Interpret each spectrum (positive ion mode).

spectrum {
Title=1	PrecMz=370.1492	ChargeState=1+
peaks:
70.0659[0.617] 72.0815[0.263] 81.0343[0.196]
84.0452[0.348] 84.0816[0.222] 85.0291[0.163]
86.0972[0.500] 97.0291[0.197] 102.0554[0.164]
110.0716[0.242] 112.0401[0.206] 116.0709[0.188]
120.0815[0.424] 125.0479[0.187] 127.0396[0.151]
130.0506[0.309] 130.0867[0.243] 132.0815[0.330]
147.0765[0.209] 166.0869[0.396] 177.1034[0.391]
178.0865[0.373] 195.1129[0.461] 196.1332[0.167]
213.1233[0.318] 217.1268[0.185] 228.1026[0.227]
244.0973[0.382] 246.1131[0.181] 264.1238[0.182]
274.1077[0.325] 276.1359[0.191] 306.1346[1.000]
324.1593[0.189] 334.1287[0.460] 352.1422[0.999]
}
Losses from the precursor: 2 H2O to 334.1287, CH2O2 + H2O to 306.1346. Fragments with one fitting formula: 132.0815 C9H10N+, 130.0867 C6H12NO2+, 130.0506 C5H8NO3+, 127.0396 C6H7O3+, 120.0815 C8H10N+, 116.0709 C5H10NO2+, 112.0401 C5H6NO2+, 110.0716 C5H8N3+, 102.0554 C4H8NO2+, 97.0291 C5H5O2+, 86.0972 C5H12N+, 85.0291 C4H5O2+, 84.0816 C5H10N+, 84.0452 C4H6NO+, 81.0343 C5H5O+, 72.0815 C4H10N+, 70.0659 C4H8N+. Commonly read as 120.0815 (phenylalanine immonium), 110.0716 (histidine immonium), 86.0972 (leucine or isoleucine immonium), though other structures fit. No formula scored well. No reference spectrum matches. Retention time: 6.8 min.

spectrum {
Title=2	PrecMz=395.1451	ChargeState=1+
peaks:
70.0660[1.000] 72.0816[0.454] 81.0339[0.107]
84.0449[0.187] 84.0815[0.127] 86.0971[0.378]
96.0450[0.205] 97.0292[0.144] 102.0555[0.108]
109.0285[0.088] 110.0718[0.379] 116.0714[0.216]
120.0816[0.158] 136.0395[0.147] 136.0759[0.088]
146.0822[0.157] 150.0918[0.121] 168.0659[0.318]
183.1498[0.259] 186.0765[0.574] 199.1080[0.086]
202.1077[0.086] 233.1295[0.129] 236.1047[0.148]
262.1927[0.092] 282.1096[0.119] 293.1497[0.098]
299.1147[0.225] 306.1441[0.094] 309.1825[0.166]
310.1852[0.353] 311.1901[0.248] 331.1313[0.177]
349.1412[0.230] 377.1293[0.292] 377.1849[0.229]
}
Losses from the precursor: CH2O2 to 349.1412, CH2O2 + H2O to 331.1313. Ranked ion formulas (unconfirmed): C18H23N2O8+ (score 0.65, explains 71%). The first would be C18H22N2O8 as [M+H]+. Under C18H23N2O8+: main product ions: 349.1412 C17H21N2O6+, 331.1313 C17H19N2O5+, 299.1147 C14H19O7+, 233.1295 C13H17N2O2+, 202.1077 C9H16NO4+, 199.1080 C9H15N2O3+, 186.0765 C8H12NO4+, 183.1498 C10H19N2O+, 168.0659 C8H10NO3+, 150.0918 C9H12NO+, 146.0822 C6H12NO3+, 136.0759 C8H10NO+, 136.0395 C7H6NO2+, 120.0816 C8H10N+, 116.0714 C5H10NO2+, 109.0285 C6H5O2+, 102.0555 C4H8NO2+, 97.0292 C5H5O2+, 96.0450 C5H6NO+, 86.0971 C5H12N+, 84.0815 C5H10N+, 84.0449 C4H6NO+, 81.0339 C5H5O+, 72.0816 C4H10N+, 70.0660 C4H8N+. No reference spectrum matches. Retention time: 6.7 min.

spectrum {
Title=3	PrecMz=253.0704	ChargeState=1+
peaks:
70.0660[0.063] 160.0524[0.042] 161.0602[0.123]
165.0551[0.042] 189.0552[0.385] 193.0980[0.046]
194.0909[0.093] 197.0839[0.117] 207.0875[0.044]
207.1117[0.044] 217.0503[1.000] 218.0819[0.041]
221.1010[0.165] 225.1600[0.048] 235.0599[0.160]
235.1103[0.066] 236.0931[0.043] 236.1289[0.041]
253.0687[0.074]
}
C12H13O6+; most likely C12H12O6 as [M+H]+. No structure assigned. Retention time: 6.8 min.
Peaks: 161.0602 = C10H9O2+ (C2H4O4 lost); 165.0551 = C9H9O3+ (C3H4O3 lost); 189.0552 = C11H9O3+ (CH2O2 + H2O lost); 217.0503 = C12H9O4+ (2 H2O lost)

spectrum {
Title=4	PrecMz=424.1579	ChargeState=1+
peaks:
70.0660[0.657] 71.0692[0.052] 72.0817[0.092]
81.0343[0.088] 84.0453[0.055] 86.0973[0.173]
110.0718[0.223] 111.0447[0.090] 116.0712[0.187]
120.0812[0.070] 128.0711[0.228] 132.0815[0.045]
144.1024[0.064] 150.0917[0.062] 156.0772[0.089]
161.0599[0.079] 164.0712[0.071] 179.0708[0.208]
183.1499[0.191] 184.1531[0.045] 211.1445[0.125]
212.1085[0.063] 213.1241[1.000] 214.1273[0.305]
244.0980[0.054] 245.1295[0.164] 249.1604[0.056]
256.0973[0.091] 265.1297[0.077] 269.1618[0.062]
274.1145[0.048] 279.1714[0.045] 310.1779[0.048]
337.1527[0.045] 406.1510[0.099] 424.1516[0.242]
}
Fragments with one fitting formula: 156.0772 C6H10N3O2+, 150.0917 C9H12NO+, 144.1024 C7H14NO2+, 128.0711 C6H10NO2+, 120.0812 C8H10N+, 116.0712 C5H10NO2+, 111.0447 C6H7O2+, 110.0718 C5H8N3+, 86.0973 C5H12N+, 84.0453 C4H6NO+, 81.0343 C5H5O+, 70.0660 C4H8N+. Commonly read as 110.0718 (histidine immonium), 86.0973 (leucine or isoleucine immonium), 70.0660 (proline immonium), though other structures fit. No formula scored well. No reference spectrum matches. Retention time: 6.7 min.

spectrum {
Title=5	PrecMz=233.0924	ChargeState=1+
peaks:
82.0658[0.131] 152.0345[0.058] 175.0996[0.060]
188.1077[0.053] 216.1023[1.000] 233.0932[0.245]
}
Fragments with one fitting formula: 152.0345 C7H6NO3+, 82.0658 C5H8N+. No formula scored well. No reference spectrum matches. Retention time: 6.8 min.

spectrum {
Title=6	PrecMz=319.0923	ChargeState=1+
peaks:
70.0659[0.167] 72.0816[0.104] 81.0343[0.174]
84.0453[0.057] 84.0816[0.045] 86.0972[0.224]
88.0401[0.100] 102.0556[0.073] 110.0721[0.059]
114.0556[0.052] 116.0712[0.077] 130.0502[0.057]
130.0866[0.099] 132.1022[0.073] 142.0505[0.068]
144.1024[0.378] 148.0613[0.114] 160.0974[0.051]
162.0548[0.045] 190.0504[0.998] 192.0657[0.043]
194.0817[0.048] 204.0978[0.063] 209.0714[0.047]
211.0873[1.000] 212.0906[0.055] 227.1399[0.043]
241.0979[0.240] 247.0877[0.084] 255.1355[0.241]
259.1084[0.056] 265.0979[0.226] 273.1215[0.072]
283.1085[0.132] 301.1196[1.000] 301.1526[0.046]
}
Losses from the precursor: C5H7NO3 to 190.0504. Fragments with one fitting formula: 160.0974 C7H14NO3+, 148.0613 C5H10NO4+, 144.1024 C7H14NO2+, 142.0505 C6H8NO3+, 132.1022 C6H14NO2+, 130.0866 C6H12NO2+, 130.0502 C5H8NO3+, 116.0712 C5H10NO2+, 114.0556 C5H8NO2+, 110.0721 C5H8N3+, 102.0556 C4H8NO2+, 88.0401 C3H6NO2+, 86.0972 C5H12N+, 84.0453 C4H6NO+, 81.0343 C5H5O+, 72.0816 C4H10N+, 70.0659 C4H8N+. Commonly read as 86.0972 (leucine or isoleucine immonium), 70.0659 (proline immonium), though other structures fit. No formula scored well. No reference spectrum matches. Retention time: 6.8 min.

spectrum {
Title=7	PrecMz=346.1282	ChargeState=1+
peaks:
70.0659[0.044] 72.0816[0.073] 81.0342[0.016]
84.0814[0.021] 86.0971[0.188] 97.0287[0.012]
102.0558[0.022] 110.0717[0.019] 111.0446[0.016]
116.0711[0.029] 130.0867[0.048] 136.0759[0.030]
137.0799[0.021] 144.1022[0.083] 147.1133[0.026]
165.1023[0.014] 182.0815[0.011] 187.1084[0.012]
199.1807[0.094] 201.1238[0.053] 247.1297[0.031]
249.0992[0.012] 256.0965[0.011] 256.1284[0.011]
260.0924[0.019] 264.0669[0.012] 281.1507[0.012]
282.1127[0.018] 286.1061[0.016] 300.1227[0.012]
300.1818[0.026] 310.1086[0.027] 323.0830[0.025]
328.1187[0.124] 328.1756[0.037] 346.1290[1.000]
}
Losses from the precursor: H2O to 328.1187, 2 H2O to 310.1086. Fragments with one fitting formula: 147.1133 C6H15N2O2+, 144.1022 C7H14NO2+, 136.0759 C8H10NO+, 130.0867 C6H12NO2+, 116.0711 C5H10NO2+, 111.0446 C6H7O2+, 110.0717 C5H8N3+, 102.0558 C4H8NO2+, 97.0287 C5H5O2+, 86.0971 C5H12N+, 84.0814 C5H10N+, 81.0342 C5H5O+, 72.0816 C4H10N+, 70.0659 C4H8N+. Commonly read as 136.0759 (tyrosine immonium), 86.0971 (leucine or isoleucine immonium), 70.0659 (proline immonium), though other structures fit. No formula scored well. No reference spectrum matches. Retention time: 6.7 min.

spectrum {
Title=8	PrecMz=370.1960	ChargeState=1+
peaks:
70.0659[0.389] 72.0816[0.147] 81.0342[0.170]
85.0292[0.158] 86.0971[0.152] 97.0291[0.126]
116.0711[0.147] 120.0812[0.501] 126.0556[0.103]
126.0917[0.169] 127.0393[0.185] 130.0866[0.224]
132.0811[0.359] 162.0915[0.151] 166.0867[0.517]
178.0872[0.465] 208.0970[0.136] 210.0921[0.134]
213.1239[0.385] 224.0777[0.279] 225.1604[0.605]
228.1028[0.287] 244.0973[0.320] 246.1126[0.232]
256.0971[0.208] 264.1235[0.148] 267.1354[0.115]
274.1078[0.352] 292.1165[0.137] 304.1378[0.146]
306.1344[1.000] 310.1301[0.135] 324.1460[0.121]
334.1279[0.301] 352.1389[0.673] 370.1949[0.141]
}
Fragments with one fitting formula: 132.0811 C9H10N+, 130.0866 C6H12NO2+, 127.0393 C6H7O3+, 126.0917 C7H12NO+, 126.0556 C6H8NO2+, 120.0812 C8H10N+, 116.0711 C5H10NO2+, 97.0291 C5H5O2+, 86.0971 C5H12N+, 85.0292 C4H5O2+, 81.0342 C5H5O+, 72.0816 C4H10N+, 70.0659 C4H8N+. Commonly read as 120.0812 (phenylalanine immonium), 86.0971 (leucine or isoleucine immonium), 70.0659 (proline immonium), though other structures fit. No formula scored well. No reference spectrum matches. Retention time: 6.6 min.

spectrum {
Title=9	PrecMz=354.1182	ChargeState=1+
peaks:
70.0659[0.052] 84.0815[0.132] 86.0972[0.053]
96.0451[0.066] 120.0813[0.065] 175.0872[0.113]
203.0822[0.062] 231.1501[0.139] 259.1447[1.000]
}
Fragments with one fitting formula: 120.0813 C8H10N+, 96.0451 C5H6NO+, 86.0972 C5H12N+, 84.0815 C5H10N+, 70.0659 C4H8N+. No formula scored well. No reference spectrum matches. Retention time: 6.8 min.

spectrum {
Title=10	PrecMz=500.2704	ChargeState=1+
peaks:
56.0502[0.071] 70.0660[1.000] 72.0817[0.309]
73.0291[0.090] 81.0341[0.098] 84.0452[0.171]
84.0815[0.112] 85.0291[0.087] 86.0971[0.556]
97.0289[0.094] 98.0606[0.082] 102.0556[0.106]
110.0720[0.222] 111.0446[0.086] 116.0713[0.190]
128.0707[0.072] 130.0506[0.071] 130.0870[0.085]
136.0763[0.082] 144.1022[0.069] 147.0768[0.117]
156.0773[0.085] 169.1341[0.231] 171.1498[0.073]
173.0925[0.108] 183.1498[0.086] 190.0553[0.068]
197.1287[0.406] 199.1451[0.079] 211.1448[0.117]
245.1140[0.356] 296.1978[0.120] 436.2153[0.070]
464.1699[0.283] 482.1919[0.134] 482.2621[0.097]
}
Tentative composition C22H38N5O8+. This spectrum alone may not be enough to confirm it. Retention time: 6.7 min.
Peaks: 56.0502 = C3H6N+; 70.0660 = C4H8N+; 72.0817 = C4H10N+; 73.0291 = C3H5O2+; 81.0341 = C5H5O+; 84.0452 = C4H6NO+; 84.0815 = C5H10N+; 85.0291 = C4H5O2+; 86.0971 = C5H12N+; 97.0289 = C5H5O2+; 98.0606 = C5H8NO+; 102.0556 = C4H8NO2+; 110.0720 = C5H8N3+; 111.0446 = C6H7O2+; 116.0713 = C5H10NO2+; 128.0707 = C6H10NO2+; 130.0506 = C5H8NO3+; 130.0870 = C6H12NO2+; 136.0763 = C8H10NO+; 144.1022 = C7H14NO2+; 147.0768 = C5H11N2O3+; 156.0773 = C6H10N3O2+; 169.1341 = C9H17N2O+; 171.1498 = C9H19N2O+; 173.0925 = C7H13N2O3+; 183.1498 = C10H19N2O+; 197.1287 = C10H17N2O2+; 199.1451 = C10H19N2O2+; 211.1448 = C11H19N2O2+; 245.1140 = C10H17N2O5+; 296.1978 = C15H26N3O3+; 482.2621 = C22H36N5O7+ (H2O lost)

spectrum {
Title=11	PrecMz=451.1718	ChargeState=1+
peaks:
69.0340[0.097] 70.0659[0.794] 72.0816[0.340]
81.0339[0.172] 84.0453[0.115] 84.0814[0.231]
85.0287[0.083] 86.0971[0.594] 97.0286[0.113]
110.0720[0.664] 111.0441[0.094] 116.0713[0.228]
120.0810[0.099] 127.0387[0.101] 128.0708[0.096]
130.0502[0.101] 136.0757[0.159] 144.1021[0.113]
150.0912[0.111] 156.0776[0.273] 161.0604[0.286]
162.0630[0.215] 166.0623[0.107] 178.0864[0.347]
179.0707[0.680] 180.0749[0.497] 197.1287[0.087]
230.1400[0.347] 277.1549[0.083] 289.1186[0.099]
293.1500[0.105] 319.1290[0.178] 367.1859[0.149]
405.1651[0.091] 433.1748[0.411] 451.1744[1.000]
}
Fragments with one fitting formula: 156.0776 C6H10N3O2+, 144.1021 C7H14NO2+, 130.0502 C5H8NO3+, 128.0708 C6H10NO2+, 120.0810 C8H10N+, 116.0713 C5H10NO2+, 111.0441 C6H7O2+, 110.0720 C5H8N3+, 97.0286 C5H5O2+, 86.0971 C5H12N+, 85.0287 C4H5O2+, 84.0814 C5H10N+, 84.0453 C4H6NO+, 81.0339 C5H5O+, 72.0816 C4H10N+, 70.0659 C4H8N+, 69.0340 C4H5O+. Commonly read as 110.0720 (histidine immonium), 86.0971 (leucine or isoleucine immonium), 84.0814 (lysine or pipecolate immonium), though other structures fit. No formula scored well. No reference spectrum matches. Retention time: 6.7 min.

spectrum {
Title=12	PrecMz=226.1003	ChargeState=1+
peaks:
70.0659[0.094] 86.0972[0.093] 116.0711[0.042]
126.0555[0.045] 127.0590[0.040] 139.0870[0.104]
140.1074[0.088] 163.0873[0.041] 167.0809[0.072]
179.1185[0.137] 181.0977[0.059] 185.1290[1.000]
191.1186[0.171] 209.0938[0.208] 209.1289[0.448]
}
Fragments with one fitting formula: 140.1074 C8H14NO+, 139.0870 C7H11N2O+, 86.0972 C5H12N+, 70.0659 C4H8N+. No formula scored well. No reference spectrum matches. Retention time: 6.7 min.

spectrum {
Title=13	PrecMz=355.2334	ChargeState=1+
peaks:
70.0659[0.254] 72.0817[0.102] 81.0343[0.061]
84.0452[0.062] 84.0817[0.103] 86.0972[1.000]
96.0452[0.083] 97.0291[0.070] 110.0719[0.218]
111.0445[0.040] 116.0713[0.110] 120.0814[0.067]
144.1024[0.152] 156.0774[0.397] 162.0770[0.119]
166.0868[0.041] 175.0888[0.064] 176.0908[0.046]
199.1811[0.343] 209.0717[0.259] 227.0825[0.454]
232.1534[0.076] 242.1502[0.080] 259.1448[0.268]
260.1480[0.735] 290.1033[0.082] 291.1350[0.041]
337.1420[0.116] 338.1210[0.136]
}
Tentative composition C17H31N4O4+. Another ion of the same compound would help confirm this. Retention time: 6.8 min.
Peaks: 70.0659 = C4H8N+; 72.0817 = C4H10N+; 81.0343 = C5H5O+; 84.0452 = C4H6NO+; 84.0817 = C5H10N+; 86.0972 = C5H12N+; 96.0452 = C5H6NO+; 97.0291 = C5H5O2+; 110.0719 = C5H8N3+; 111.0445 = C6H7O2+; 116.0713 = C5H10NO2+; 120.0814 = C8H10N+; 144.1024 = C7H14NO2+; 156.0774 = C6H10N3O2+ (C11H21NO2 lost); 162.0770 = C6H12NO4+ (C11H19N3 lost); 166.0868 = C9H12NO2+ (C8H19N3O2 lost); 199.1811 = C11H23N2O+ (C6H8N2O3 lost); 242.1502 = C11H20N3O3+ (C6H11NO lost); 259.1448 = C15H19N2O2+ (C2H12N2O2 lost)

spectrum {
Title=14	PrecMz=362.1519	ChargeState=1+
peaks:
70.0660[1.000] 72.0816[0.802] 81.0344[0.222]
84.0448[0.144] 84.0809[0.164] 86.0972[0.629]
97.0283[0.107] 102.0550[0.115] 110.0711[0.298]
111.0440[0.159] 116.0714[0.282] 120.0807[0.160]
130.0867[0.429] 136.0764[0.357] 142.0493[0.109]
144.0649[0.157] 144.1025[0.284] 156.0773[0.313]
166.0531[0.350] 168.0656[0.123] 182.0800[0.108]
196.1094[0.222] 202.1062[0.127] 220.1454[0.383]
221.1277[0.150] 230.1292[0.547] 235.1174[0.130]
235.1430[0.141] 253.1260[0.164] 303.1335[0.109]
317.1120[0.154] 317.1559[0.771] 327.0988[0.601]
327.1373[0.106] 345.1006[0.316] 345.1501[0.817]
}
Fragments with one fitting formula: 156.0773 C6H10N3O2+, 144.1025 C7H14NO2+, 136.0764 C8H10NO+, 130.0867 C6H12NO2+, 116.0714 C5H10NO2+, 102.0550 C4H8NO2+, 97.0283 C5H5O2+, 86.0972 C5H12N+, 84.0809 C5H10N+, 84.0448 C4H6NO+, 72.0816 C4H10N+. Commonly read as 136.0764 (tyrosine immonium), 86.0972 (leucine or isoleucine immonium), 84.0809 (lysine or pipecolate immonium), though other structures fit. No formula scored well. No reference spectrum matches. Retention time: 6.7 min.

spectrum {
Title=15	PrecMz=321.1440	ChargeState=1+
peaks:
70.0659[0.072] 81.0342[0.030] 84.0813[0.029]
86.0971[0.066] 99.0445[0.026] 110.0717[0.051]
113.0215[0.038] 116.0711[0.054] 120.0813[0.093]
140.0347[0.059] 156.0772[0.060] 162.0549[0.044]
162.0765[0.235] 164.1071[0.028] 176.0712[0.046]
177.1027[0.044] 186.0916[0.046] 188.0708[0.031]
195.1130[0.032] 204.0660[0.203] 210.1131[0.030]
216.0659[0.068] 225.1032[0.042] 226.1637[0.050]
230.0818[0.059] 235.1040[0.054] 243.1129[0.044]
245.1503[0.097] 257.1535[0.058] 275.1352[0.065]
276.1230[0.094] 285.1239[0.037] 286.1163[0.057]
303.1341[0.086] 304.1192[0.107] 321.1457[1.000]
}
Tentative composition C16H21N2O5+. Retention time: 6.6 min.
Peaks: 70.0659 = C4H8N+; 81.0342 = C5H5O+; 84.0813 = C5H10N+; 86.0971 = C5H12N+; 99.0445 = C5H7O2+; 116.0711 = C5H10NO2+; 120.0813 = C8H10N+; 140.0347 = C6H6NO3+ (C10H15NO2 lost); 162.0549 = C9H8NO2+ (C7H13NO3 lost); 162.0765 = C6H12NO4+ (C10H9NO lost); 164.1071 = C10H14NO+ (C6H7NO4 lost); 176.0712 = C10H10NO2+ (C6H11NO3 lost); 177.1027 = C10H13N2O+ (C6H8O4 lost); 186.0916 = C12H12NO+ (C4H9NO4 lost); 188.0708 = C11H10NO2+ (C5H11NO3 lost); 195.1130 = C10H15N2O2+ (C6H6O3 lost); 204.0660 = C11H10NO3+ (C5H11NO2 lost); 210.1131 = C11H16NO3+ (C5H5NO2 lost); 216.0659 = C12H10NO3+ (C4H11NO2 lost); 225.1032 = C14H13N2O+ (C2H8O4 lost); 230.0818 = C13H12NO3+ (C3H9NO2 lost); 243.1129 = C14H15N2O2+ (C2H6O3 lost); 285.1239 = C16H17N2O3+ (2 H2O lost); 304.1192 = C16H18NO5+ (NH3 lost); 321.1457 = C16H21N2O5+ (precursor)

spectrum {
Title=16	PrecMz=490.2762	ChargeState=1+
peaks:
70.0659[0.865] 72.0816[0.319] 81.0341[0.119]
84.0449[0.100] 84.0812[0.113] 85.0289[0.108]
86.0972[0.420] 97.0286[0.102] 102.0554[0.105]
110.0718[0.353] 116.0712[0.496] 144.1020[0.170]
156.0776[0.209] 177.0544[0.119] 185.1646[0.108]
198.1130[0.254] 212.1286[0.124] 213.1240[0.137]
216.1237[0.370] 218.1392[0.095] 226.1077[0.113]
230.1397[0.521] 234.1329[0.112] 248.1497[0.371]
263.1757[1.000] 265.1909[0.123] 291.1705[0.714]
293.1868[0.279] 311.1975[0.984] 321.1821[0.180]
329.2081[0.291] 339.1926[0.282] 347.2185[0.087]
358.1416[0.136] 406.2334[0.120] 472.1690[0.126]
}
Fragments with one fitting formula: 156.0776 C6H10N3O2+, 116.0712 C5H10NO2+, 110.0718 C5H8N3+, 102.0554 C4H8NO2+, 97.0286 C5H5O2+, 86.0972 C5H12N+, 85.0289 C4H5O2+, 84.0812 C5H10N+, 84.0449 C4H6NO+, 81.0341 C5H5O+, 72.0816 C4H10N+, 70.0659 C4H8N+. Commonly read as 110.0718 (histidine immonium), 86.0972 (leucine or isoleucine immonium), 70.0659 (proline immonium), though other structures fit. No formula scored well. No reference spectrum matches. Retention time: 6.6 min.

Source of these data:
Source given for the study: cereal vinegar sediment (food)
Instrument: Q Exactive HF-X
Study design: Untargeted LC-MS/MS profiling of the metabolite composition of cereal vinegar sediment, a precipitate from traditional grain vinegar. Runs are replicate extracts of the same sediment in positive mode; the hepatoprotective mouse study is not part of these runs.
Sample: extract: 80% methanol; material: cereal vinegar sediment; method: positive mode, HSS T3, Q Exactive HF-X
Dataset: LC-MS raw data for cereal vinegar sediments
